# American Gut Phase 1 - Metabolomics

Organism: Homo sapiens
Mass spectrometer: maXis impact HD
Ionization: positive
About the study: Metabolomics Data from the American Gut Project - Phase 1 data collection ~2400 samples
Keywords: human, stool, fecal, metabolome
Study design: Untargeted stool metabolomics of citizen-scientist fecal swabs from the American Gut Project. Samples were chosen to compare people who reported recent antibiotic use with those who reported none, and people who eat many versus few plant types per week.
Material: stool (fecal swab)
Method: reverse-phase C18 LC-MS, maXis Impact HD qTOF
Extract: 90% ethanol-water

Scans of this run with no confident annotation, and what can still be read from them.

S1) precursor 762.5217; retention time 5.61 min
87.0439 / 20; 89.0595 / 115 C4H9O2+; 133.0858 / 95 C6H13O3+; 157.0972 / 28; 177.1129 / 25; 199.1684 / 999 C12H23O2+; 200.1729 / 102; 326.1300 / 20; 331.2438 / 19; 385.2321 / 13; 435.2557 / 14; 595.3262 / 27; 671.8967 / 18; 707.3271 / 15; 745.4834 / 41; 746.4782 / 16; 760.4841 / 15; 762.5223 / 403 precursor
Identity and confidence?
[M+NH4]+ of C36H72O15, probably CCCCCCCCCC(=O)OCCOCCOCCOCCOCCOCCOCCOCCOCCOCCOCCOCCOCCO. Likely class: Fatty Acyls.
Possible structures for C36H72O15 [M+NH4]+ (probability): CCCCCCCCCC(=O)OCCOCCOCCOCCOCCOCCOCCOCCOCCOCCOCCOCCOCCO: 0.71 | none of these: 0.29

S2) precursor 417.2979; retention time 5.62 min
89.0601 / 168; 106.0492 / 899 C3H8NO3+; 135.1166 / 151 C10H15+; 145.0618 / 344; 163.0713 / 185 C5H11N2O4+; 177.1071 / 153; 199.1677 / 558 C12H23O2+; 217.1906 / 191 C11H25N2O2+; 237.1822 / 136; 237.2212 / 248 C16H29O+ loss of C5H12N2O5; 284.2574 / 151 C17H34NO2+ loss of C4H7NO4; 294.2409 / 146 C18H32NO2+ loss of C3H9NO4; 297.1980 / 134; 312.2550 / 999; 313.2540 / 335; 399.2858 / 407 C21H39N2O5+ loss of H2O; 400.2950 / 221; 415.2675 / 290
Annotation?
Best ion formula, uncertain: C21H41N2O6+. This scan alone may not settle the call.

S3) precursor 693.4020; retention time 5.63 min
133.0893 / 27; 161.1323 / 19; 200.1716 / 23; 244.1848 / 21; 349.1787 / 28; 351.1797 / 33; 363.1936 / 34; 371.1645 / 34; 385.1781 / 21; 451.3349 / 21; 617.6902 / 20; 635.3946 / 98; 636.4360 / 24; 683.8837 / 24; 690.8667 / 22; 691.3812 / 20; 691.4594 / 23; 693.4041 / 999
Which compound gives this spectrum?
Best ion formula, uncertain: C32H62NaO14+. This ion alone may not settle the call.

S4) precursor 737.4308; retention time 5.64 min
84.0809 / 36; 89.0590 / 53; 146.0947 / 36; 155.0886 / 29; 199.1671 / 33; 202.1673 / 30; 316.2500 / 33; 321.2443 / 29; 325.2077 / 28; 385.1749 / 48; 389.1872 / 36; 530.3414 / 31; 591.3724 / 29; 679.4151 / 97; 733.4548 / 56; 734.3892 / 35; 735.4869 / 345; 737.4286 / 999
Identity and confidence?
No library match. Formula: undetermined. Fragments with one fitting formula: 89.0590 C4H9O2+, 84.0809 C5H10N+. Commonly read as 89.0590 (polyethylene glycol unit), though other structures fit.

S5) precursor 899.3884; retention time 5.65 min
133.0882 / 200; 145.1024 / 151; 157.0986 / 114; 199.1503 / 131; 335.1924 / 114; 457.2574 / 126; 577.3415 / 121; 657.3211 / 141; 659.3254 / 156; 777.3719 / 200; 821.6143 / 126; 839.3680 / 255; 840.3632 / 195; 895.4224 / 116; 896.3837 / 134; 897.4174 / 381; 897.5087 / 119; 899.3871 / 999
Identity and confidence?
Best ion formula, uncertain: C41H64NaO20+.

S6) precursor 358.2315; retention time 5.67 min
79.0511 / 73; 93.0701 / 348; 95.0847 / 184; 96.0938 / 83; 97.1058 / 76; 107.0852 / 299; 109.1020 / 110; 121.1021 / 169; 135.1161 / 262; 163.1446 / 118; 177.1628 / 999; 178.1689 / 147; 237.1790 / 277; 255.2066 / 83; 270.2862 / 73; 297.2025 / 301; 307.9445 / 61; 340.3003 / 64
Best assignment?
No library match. Formula: undetermined. Fragments with one fitting formula: 135.1161 C10H15+, 107.0852 C8H11+, 95.0847 C7H11+, 93.0701 C7H9+.

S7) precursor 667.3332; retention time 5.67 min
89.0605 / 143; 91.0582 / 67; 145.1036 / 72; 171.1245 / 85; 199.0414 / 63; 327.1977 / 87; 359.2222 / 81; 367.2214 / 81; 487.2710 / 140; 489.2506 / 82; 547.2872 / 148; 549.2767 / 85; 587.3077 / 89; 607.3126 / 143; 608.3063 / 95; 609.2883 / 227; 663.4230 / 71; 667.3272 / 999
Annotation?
Best ion formula, uncertain: C32H52NaO13+. This scan alone may not settle the call.

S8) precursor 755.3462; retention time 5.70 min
89.0581 / 91; 133.1001 / 86 C10H13+; 169.1018 / 115 C13H13+; 183.1150 / 80; 455.2444 / 95; 513.2893 / 110 C23H45O12+; 515.2584 / 151 C27H40NaO8+; 573.3036 / 207; 575.2798 / 112 C29H44NaO10+ loss of C6H12O6; 633.3236 / 121; 634.3245 / 122; 635.3007 / 234 C31H48NaO12+ loss of C4H8O4; 693.3461 / 119 C34H54NaO13+ loss of CH2O3; 694.3512 / 112 C34H55NaO13+•; 695.3242 / 275 C33H52NaO14+ loss of C2H4O2; 696.3231 / 125; 753.3641 / 466; 755.3478 / 999 precursor
Annotation?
Best ion formula, uncertain: C35H56NaO16+. This ion alone may not settle the call.
